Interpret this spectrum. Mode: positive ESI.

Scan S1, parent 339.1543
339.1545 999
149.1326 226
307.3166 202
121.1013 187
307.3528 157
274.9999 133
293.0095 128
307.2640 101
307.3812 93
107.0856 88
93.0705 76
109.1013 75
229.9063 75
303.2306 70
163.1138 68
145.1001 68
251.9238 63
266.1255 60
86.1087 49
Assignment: By mass alone: 149.1326 C11H17+, 121.1013 C9H13+, 109.1013 C8H13+, 107.0856 C8H11+, 93.0705 C7H9+. No confident formula. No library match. tR 369 s.

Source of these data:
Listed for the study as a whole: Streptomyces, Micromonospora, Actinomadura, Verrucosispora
Instrument: Q Exactive
Study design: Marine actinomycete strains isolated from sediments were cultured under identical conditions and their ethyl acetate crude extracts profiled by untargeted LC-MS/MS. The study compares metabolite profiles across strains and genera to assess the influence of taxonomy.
Strain: PTE-055
Extract: ethyl acetate
Method: Q Exactive, C18, positive mode
Medium: medium A1
Material: bacterial culture crude extract
Time: 7 days
Dataset: Bacterial extracts from Spur Estremadura
